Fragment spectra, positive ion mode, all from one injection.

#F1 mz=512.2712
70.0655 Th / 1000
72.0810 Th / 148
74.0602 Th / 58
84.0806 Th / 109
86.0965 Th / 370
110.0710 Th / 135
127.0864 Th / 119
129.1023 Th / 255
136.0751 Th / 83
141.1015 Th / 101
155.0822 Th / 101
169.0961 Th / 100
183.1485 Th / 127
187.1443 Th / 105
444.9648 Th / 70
Ion formula probably C23H38N5O8+. Another ion of the same compound would help confirm this. Eluted at 1.9 min.
Fragment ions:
- 70.0655: C4H8N+
- 72.0810: C4H10N+
- 74.0602: C3H8NO+
- 84.0806: C5H10N+
- 86.0965: C5H12N+
- 110.0710: C5H8N3+
- 127.0864: C6H11N2O+
- 129.1023: C6H13N2O+
- 136.0751: C8H10NO+
- 141.1015: C7H13N2O+
- 155.0822: C7H11N2O2+
- 169.0961: C6H11N5O+•
- 183.1485: C10H19N2O+
- 187.1443: C9H19N2O2+

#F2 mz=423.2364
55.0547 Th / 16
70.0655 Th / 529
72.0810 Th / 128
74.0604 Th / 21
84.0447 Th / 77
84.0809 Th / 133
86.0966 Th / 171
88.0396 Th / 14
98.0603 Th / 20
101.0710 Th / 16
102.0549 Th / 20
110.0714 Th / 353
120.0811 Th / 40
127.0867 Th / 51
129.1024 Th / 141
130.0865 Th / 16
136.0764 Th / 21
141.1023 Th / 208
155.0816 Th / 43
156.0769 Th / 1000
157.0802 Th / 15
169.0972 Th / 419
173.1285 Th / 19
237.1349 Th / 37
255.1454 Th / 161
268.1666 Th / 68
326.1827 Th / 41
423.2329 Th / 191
C19H31N6O5+; most likely C19H30N6O5 as [M+H]+. No structure assigned. Eluted at 2.0 min.
Fragment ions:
- 70.0655: C4H8N+
- 72.0810: C4H10N+
- 84.0447: C4H6NO+
- 84.0809: C5H10N+
- 86.0966: C5H12N+
- 110.0714: C5H8N3+
- 127.0867: C6H11N2O+
- 129.1024: C6H13N2O+
- 141.1023: C7H13N2O+
- 155.0816: C7H11N2O2+
- 156.0769: C6H10N3O2+
- 169.0972: C8H13N2O2+
- 255.1454: C11H19N4O3+
- 268.1666: C13H22N3O3+
- 326.1827: C14H24N5O4+ (loss of C5H7NO)
- 423.2329: C19H31N6O5+ precursor
Structure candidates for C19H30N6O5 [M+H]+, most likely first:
- CC(NC(=O)C1CCCN1)C(=O)NC(C(=O)NC(Cc1cnc[nH]1)C(=O)O)C(C)C (in silico) 0.13
- CC(N)C(=O)N1CCCC1C(=O)NC(C(=O)NC(Cc1cnc[nH]1)C(=O)O)C(C)C (in silico) 0.08
- other 0.79

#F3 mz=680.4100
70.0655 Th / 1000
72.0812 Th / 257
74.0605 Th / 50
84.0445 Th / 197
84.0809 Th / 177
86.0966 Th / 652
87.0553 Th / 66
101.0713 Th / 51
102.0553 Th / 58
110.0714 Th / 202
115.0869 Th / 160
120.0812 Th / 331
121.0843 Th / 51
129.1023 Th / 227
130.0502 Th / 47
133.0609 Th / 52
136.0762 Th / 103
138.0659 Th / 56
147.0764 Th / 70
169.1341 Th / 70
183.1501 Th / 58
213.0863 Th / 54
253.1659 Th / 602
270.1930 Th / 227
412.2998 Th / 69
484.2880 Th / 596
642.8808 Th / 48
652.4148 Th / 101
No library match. No formula scored well. Mass differences fit CO to 652.4148. Small ions: 169.1341 C9H17N2O+, 147.0764 C5H11N2O3+, 138.0659 C6H8N3O+, 136.0762 C8H10NO+, 129.1023 C6H13N2O+, 120.0812 C8H10N+, 115.0869 C5H11N2O+, 110.0714 C5H8N3+, 102.0553 C4H8NO2+, 101.0713 C4H9N2O+, 87.0553 C3H7N2O+, 86.0966 C5H12N+, 84.0809 C5H10N+, 84.0445 C4H6NO+, 74.0605 C3H8NO+, 72.0812 C4H10N+, 70.0655 C4H8N+. Possible markers: 120.0812 (phenylalanine immonium), 110.0714 (histidine immonium), 86.0966 (leucine or isoleucine immonium). Eluted at 2.4 min.

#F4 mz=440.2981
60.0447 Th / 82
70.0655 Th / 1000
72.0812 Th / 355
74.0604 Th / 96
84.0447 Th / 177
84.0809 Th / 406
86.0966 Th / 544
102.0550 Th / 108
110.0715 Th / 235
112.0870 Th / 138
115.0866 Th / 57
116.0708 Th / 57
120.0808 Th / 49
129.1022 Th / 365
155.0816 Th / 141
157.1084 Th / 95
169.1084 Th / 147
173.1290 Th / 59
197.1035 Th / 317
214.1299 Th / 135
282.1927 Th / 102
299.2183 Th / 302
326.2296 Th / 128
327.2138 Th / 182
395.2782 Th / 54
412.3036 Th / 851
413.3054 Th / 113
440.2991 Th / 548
Ion formula probably C20H38N7O4+. Another ion of the same compound would help confirm this. Eluted at 2.1 min.
Fragment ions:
- 60.0447: C2H6NO+
- 70.0655: C4H8N+
- 72.0812: C4H10N+
- 74.0604: C3H8NO+
- 84.0447: C4H6NO+
- 84.0809: C5H10N+
- 86.0966: C5H12N+
- 102.0550: C4H8NO2+
- 110.0715: C5H8N3+
- 112.0870: C5H10N3+
- 115.0866: C5H11N2O+
- 116.0708: C5H10NO2+
- 120.0808: C8H10N+
- 129.1022: C6H13N2O+
- 155.0816: C7H11N2O2+
- 157.1084: C6H13N4O+
- 169.1084: C7H13N4O+
- 173.1290: C8H17N2O2+
- 197.1035: C8H13N4O2+
- 214.1299: C8H16N5O2+
- 282.1927: C13H24N5O2+
- 299.2183: C13H27N6O2+
- 326.2296: C14H28N7O2+
- 327.2138: C14H27N6O3+
- 395.2782: C19H35N6O3+ (loss of CH3NO)
- 412.3036: C19H38N7O3+ (loss of CO)
- 440.2991: C20H38N7O4+ precursor

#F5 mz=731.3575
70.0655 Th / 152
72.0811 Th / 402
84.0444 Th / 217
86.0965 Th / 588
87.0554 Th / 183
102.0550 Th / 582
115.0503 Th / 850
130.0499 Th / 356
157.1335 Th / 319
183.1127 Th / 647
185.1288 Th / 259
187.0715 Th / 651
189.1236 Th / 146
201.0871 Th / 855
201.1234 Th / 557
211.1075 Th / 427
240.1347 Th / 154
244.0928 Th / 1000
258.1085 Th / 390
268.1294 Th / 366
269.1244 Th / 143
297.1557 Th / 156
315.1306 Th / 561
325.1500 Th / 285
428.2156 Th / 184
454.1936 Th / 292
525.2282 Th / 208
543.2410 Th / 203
C30H51N8O13+; most likely C30H50N8O13 as [M+H]+. No structure assigned. Likely class: Polypeptides. Eluted at 2.2 min.
Fragment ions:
- 70.0655: C4H8N+
- 72.0811: C4H10N+
- 84.0444: C4H6NO+
- 86.0965: C5H12N+
- 87.0554: C3H7N2O+
- 102.0550: C4H8NO2+
- 115.0503: C4H7N2O2+
- 130.0499: C5H8NO3+
- 157.1335: C8H17N2O+
- 183.1127: C9H15N2O2+
- 185.1288: C9H17N2O2+
- 187.0715: C7H11N2O4+
- 189.1236: C8H17N2O3+
- 201.0871: C8H13N2O4+
- 201.1234: C9H17N2O3+
- 211.1075: C10H15N2O3+
- 240.1347: C11H18N3O3+
- 244.0928: C9H14N3O5+
- 258.1085: C10H16N3O5+
- 268.1294: C12H18N3O4+
- 428.2156: C18H30N5O7+
- 543.2410: C22H35N6O10+

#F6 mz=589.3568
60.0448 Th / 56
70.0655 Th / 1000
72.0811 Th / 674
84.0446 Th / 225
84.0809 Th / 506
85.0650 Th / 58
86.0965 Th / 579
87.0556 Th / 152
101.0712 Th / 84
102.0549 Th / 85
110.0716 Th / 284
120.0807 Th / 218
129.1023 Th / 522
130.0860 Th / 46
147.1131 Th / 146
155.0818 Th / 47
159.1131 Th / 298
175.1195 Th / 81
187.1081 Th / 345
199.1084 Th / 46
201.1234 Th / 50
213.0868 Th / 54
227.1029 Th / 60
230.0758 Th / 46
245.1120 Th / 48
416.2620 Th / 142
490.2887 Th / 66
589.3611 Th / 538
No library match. No formula scored well. Small ions: 159.1131 C7H15N2O2+, 147.1131 C6H15N2O2+, 129.1023 C6H13N2O+, 120.0807 C8H10N+, 102.0549 C4H8NO2+, 101.0712 C4H9N2O+, 87.0556 C3H7N2O+, 86.0965 C5H12N+, 85.0650 C5H9O+, 84.0809 C5H10N+, 84.0446 C4H6NO+, 72.0811 C4H10N+, 70.0655 C4H8N+, 60.0448 C2H6NO+. Possible markers: 120.0807 (phenylalanine immonium), 86.0965 (leucine or isoleucine immonium), 84.0809 (lysine or pipecolate immonium). Eluted at 2.2 min.

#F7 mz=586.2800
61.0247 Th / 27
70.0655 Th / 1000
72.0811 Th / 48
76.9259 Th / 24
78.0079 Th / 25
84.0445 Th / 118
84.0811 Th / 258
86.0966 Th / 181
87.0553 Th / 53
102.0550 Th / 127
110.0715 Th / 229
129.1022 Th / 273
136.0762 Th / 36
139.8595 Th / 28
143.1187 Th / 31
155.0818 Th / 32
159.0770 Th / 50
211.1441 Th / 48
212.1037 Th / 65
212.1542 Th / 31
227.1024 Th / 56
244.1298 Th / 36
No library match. No formula scored well. Small ions: 129.1022 C6H13N2O+, 102.0550 C4H8NO2+, 87.0553 C3H7N2O+, 86.0966 C5H12N+, 84.0811 C5H10N+, 84.0445 C4H6NO+, 70.0655 C4H8N+. Possible markers: 86.0966 (leucine or isoleucine immonium), 84.0811 (lysine or pipecolate immonium), 70.0655 (proline immonium). Eluted at 2.1 min.

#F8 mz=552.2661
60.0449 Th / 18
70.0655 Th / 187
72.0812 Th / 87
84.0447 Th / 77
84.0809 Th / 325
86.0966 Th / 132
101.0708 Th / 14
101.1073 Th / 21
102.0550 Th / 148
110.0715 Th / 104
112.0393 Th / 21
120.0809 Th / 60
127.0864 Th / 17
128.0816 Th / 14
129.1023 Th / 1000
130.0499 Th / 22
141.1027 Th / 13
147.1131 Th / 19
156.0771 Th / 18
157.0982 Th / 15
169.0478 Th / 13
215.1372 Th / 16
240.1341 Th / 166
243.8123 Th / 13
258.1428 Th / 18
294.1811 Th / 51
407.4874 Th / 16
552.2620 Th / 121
The ion is C25H38N5O9+. Likely class: Polypeptides. A better scan would help confirm this. Eluted at 2.1 min.
Fragment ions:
- 70.0655: C4H8N+
- 72.0812: C4H10N+
- 84.0447: C4H6NO+
- 84.0809: C5H10N+
- 86.0966: C5H12N+
- 102.0550: C4H8NO2+
- 110.0715: C5H8N3+
- 120.0809: C8H10N+
- 129.1023: C6H13N2O+
- 240.1341: C11H18N3O3+
- 294.1811: C15H24N3O3+
- 552.2620: C25H38N5O9+ precursor

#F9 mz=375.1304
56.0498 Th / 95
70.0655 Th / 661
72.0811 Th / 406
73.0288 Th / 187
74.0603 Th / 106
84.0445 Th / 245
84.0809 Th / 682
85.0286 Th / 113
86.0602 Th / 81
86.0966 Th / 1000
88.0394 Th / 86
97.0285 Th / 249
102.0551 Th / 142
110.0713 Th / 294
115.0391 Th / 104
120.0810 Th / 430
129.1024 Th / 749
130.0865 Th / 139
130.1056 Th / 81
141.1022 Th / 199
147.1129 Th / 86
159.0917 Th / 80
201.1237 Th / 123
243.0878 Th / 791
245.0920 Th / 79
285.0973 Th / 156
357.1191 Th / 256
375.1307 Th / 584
C17H19N4O6+; most likely C17H18N4O6 as [M+H]+. No structure assigned. Likely class: Pteridines and derivatives. A better scan would help confirm this. Eluted at 2.5 min.
Fragment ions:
- 56.0498: C3H6N+
- 70.0655: C4H8N+
- 72.0811: C4H10N+
- 73.0288: C3H5O2+
- 74.0603: C3H8NO+
- 84.0445: C4H6NO+
- 84.0809: C5H10N+
- 85.0286: C4H5O2+
- 86.0602: C4H8NO+
- 86.0966: C5H12N+
- 88.0394: C3H6NO2+
- 97.0285: C5H5O2+
- 102.0551: C4H8NO2+
- 110.0713: C5H8N3+
- 115.0391: C5H7O3+
- 120.0810: C8H10N+
- 129.1024: C6H13N2O+
- 130.0865: C6H12NO2+
- 141.1022: C7H13N2O+
- 159.0917: C10H11N2+
- 243.0878: C12H11N4O2+
- 285.0973: C14H13N4O3+ (loss of C3H6O3)
- 357.1191: C17H17N4O5+ (loss of H2O)
- 375.1307: C17H19N4O6+ precursor
Structure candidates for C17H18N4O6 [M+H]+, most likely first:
- Vitamin B2 aldehyde, Cc1cc2nc3c(=O)[nH]c(=O)nc-3n(CC(O)C(O)C(O)C=O)c2cc1C 0.30
- Cc1cc2nc3c(=O)[nH]c(=O)nc-3n(CC3OC(O)C(O)C3O)c2cc1C 0.11
- other 0.59

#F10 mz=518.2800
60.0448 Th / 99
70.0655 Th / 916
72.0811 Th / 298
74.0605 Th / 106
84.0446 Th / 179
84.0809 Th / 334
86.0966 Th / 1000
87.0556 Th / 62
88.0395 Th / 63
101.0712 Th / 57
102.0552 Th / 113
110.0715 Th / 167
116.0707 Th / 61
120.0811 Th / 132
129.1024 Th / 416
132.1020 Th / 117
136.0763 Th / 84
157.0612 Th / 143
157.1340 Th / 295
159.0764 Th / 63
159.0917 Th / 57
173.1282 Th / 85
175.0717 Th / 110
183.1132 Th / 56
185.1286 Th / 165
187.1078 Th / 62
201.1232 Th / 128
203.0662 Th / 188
Ion formula probably C22H40N5O9+. A better scan would help confirm this. Eluted at 2.6 min.
Fragment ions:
- 60.0448: C2H6NO+
- 70.0655: C4H8N+
- 72.0811: C4H10N+
- 74.0605: C3H8NO+
- 84.0446: C4H6NO+
- 84.0809: C5H10N+
- 86.0966: C5H12N+
- 87.0556: C3H7N2O+
- 88.0395: C3H6NO2+
- 101.0712: C4H9N2O+
- 102.0552: C4H8NO2+
- 110.0715: C5H8N3+
- 116.0707: C5H10NO2+
- 120.0811: C8H10N+
- 129.1024: C6H13N2O+
- 132.1020: C6H14NO2+
- 136.0763: C8H10NO+
- 157.0612: C6H9N2O3+
- 157.1340: C8H17N2O+
- 159.0764: C6H11N2O3+
- 159.0917: C10H11N2+
- 173.1282: C8H17N2O2+
- 175.0717: C6H11N2O4+
- 183.1132: C9H15N2O2+
- 185.1286: C9H17N2O2+
- 187.1078: C8H15N2O3+
- 201.1232: C9H17N2O3+
- 203.0662: C7H11N2O5+

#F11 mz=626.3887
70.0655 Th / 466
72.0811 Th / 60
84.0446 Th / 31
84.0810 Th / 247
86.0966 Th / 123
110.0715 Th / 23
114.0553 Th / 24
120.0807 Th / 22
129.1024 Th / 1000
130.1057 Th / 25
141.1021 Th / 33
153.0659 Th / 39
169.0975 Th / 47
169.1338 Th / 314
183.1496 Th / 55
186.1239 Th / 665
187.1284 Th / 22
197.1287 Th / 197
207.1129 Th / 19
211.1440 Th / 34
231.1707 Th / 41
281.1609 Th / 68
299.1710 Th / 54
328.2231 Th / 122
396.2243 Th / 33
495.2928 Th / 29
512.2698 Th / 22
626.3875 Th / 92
C29H52N7O8+; most likely C29H51N7O8 as [M+H]+. No structure assigned. Eluted at 2.7 min.
Fragment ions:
- 70.0655: C4H8N+
- 72.0811: C4H10N+
- 84.0810: C5H10N+
- 86.0966: C5H12N+
- 129.1024: C6H13N2O+
- 169.0975: C8H13N2O2+
- 169.1338: C9H17N2O+
- 183.1496: C10H19N2O+
- 186.1239: C8H16N3O2+
- 197.1287: C10H17N2O2+
- 231.1707: C11H23N2O3+
- 626.3875: C29H52N7O8+ precursor

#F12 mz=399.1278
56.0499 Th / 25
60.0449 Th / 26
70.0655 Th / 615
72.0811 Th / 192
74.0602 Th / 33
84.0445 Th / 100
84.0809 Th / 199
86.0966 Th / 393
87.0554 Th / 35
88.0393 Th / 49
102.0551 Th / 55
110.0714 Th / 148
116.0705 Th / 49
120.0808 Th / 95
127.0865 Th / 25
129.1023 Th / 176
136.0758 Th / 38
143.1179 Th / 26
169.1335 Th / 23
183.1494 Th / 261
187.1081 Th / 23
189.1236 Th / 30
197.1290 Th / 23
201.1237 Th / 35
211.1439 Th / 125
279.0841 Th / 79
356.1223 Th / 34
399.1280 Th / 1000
[M+Na]+ of C17H20N4O6, probably Riboflavin, Cc1cc2nc3c(=O)[nH]c(=O)nc-3n(CC(O)C(O)C(O)CO)c2cc1C. Eluted at 2.4 min.
Fragment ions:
- 56.0499: C3H6N+
- 60.0449: C2H6NO+
- 70.0655: C4H8N+
- 72.0811: C4H10N+
- 74.0602: C3H8NO+
- 84.0445: C4H6NO+
- 84.0809: C5H10N+
- 86.0966: C5H12N+
- 87.0554: C3H7N2O+
- 88.0393: C3H6NO2+
- 102.0551: C4H8NO2+
- 110.0714: C5H8N3+
- 116.0705: C5H10NO2+
- 120.0808: C8H10N+
- 127.0865: C6H11N2O+
- 129.1023: C6H13N2O+
- 136.0758: C8H10NO+
- 143.1179: C7H15N2O+
- 201.1237: C9H17N2O3+
- 356.1223: C16H19N3NaO5+ (loss of HNCO)
- 399.1280: C17H20N4NaO6+ precursor
Structure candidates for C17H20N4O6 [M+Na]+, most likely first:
- Riboflavin, Cc1cc2nc3c(=O)[nH]c(=O)nc-3n(CC(O)C(O)C(O)CO)c2cc1C 0.76
- other 0.24

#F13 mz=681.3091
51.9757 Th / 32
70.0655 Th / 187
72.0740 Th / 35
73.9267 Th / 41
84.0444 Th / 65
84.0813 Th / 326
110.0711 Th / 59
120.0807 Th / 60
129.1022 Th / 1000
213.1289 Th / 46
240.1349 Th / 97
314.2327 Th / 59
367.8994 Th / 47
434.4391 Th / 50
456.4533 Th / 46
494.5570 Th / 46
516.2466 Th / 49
C30H45N6O12+; most likely C30H44N6O12 as [M+H]+. No structure assigned. A better scan would help confirm this. Eluted at 2.0 min.
Fragment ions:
- 70.0655: C4H8N+
- 84.0444: C4H6NO+
- 84.0813: C5H10N+
- 110.0711: C5H8N3+
- 120.0807: C8H10N+
- 129.1022: C6H13N2O+
- 240.1349: C11H18N3O3+

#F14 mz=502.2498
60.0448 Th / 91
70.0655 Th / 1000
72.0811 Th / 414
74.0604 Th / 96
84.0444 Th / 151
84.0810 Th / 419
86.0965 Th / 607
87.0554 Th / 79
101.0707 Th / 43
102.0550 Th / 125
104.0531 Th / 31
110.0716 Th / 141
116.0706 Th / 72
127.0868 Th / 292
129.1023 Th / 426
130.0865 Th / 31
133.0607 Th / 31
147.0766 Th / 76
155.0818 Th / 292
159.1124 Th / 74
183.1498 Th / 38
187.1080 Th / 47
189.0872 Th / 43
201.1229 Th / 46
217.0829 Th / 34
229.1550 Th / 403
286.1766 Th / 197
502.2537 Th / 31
C21H36N5O9+; most likely C21H35N5O9 as [M+H]+. No structure assigned. Eluted at 2.1 min.
Fragment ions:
- 60.0448: C2H6NO+
- 70.0655: C4H8N+
- 72.0811: C4H10N+
- 74.0604: C3H8NO+
- 84.0444: C4H6NO+
- 84.0810: C5H10N+
- 86.0965: C5H12N+
- 87.0554: C3H7N2O+
- 101.0707: C4H9N2O+
- 102.0550: C4H8NO2+
- 110.0716: C5H8N3+
- 116.0706: C5H10NO2+
- 127.0868: C6H11N2O+
- 129.1023: C6H13N2O+
- 147.0766: C5H11N2O3+
- 155.0818: C7H11N2O2+
- 159.1124: C7H15N2O2+
- 187.1080: C8H15N2O3+
- 189.0872: C7H13N2O4+
- 201.1229: C9H17N2O3+
- 229.1550: C11H21N2O3+
- 286.1766: C13H24N3O4+
- 502.2537: C21H36N5O9+ precursor

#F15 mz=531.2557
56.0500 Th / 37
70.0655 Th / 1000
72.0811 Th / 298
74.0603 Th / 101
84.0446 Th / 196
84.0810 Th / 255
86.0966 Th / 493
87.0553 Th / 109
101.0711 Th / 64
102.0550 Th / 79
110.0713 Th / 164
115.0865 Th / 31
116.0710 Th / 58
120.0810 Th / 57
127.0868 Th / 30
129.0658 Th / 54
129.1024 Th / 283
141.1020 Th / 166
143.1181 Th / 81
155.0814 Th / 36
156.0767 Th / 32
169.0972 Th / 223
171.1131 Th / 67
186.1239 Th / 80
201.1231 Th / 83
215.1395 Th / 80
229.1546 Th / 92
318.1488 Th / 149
Ion formula probably C22H39N6O7S+. Eluted at 2.3 min.
Fragment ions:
- 70.0655: C4H8N+
- 72.0811: C4H10N+
- 74.0603: C3H8NO+
- 84.0446: C4H6NO+
- 84.0810: C5H10N+
- 86.0966: C5H12N+
- 87.0553: C3H7N2O+
- 101.0711: C4H9N2O+
- 102.0550: C4H8NO2+
- 110.0713: C5H8N3+
- 116.0710: C5H10NO2+
- 120.0810: C8H10N+
- 129.0658: C5H9N2O2+
- 129.1024: C6H13N2O+
- 141.1020: C7H13N2O+
- 143.1181: C7H15N2O+
- 169.0972: C8H13N2O2+
- 171.1131: C8H15N2O2+
- 186.1239: C8H16N3O2+
- 201.1231: C9H17N2O3+
- 215.1395: C10H19N2O3+
- 229.1546: C11H21N2O3+
Structure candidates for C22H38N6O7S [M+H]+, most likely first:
- CSCCC(NC(=O)C(C)NC(=O)C1CCCN1C(=O)C(NC(=O)C(N)CC(N)=O)C(C)C)C(=O)O (in silico) 0.17
- other 0.83

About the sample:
Sample origin: Mus musculus
Mass spectrometer: Q Exactive
Study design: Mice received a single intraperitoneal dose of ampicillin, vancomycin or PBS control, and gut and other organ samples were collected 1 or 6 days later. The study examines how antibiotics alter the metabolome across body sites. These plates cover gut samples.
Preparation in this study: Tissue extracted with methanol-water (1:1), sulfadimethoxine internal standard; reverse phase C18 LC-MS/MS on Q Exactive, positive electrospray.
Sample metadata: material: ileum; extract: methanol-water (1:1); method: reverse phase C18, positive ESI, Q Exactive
Project: ABX 3D Mouse Plates 1-16
